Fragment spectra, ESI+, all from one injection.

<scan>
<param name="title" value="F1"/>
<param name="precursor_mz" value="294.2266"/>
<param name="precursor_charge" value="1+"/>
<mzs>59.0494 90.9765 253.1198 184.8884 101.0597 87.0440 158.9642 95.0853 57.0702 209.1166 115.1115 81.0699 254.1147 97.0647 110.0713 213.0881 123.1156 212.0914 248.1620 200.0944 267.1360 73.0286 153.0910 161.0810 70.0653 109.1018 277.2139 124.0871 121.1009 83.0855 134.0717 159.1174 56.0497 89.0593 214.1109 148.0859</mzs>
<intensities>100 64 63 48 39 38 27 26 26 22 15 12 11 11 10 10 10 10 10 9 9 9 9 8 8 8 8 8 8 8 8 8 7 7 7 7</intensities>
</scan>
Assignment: Best ion formula, uncertain: C14H32NO5+. RT = 11.7 min.
Fragment ions: m/z 57.0702 C4H9+ | m/z 59.0494 C3H7O+ | m/z 73.0286 C3H5O2+ | m/z 81.0699 C6H9+ | m/z 83.0855 C6H11+ | m/z 87.0440 C4H7O2+ | m/z 89.0593 C4H9O2+ | m/z 95.0853 C7H11+ | m/z 97.0647 C6H9O+ | m/z 101.0597 C5H9O2+ | m/z 109.1018 C8H13+ | m/z 115.1115 C7H15O+ | m/z 121.1009 C9H13+ | m/z 153.0910 C9H13O2+ | m/z 159.1174 C12H15+ | m/z 161.0810 C7H13O4+

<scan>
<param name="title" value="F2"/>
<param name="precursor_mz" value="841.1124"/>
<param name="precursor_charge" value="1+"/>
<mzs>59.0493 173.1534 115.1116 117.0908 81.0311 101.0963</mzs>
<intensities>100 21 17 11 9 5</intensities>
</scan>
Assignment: By mass alone: 173.1534 C10H21O2+, 117.0908 C6H13O2+, 115.1116 C7H15O+, 101.0963 C6H13O+, 59.0493 C3H7O+. Formula: undetermined. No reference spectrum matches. RT = 12.0 min

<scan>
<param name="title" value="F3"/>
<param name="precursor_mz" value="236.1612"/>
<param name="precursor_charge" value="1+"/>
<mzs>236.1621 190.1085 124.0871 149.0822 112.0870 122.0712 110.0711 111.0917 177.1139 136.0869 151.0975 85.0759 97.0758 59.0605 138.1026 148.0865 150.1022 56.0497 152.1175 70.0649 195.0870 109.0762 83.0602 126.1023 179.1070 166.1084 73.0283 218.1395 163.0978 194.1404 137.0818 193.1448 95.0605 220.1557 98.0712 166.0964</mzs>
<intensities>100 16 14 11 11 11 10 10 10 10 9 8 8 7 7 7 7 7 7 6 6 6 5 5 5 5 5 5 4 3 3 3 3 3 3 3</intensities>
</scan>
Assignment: Best ion formula, uncertain: C12H23NNaO2+. Another ion of the same compound would help confirm this. RT = 12.0 min

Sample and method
MS platform: Q Exactive
Study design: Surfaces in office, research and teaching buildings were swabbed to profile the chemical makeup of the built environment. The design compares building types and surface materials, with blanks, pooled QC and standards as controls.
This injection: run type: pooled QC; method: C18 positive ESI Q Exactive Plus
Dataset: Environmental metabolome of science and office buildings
Keywords: built environment
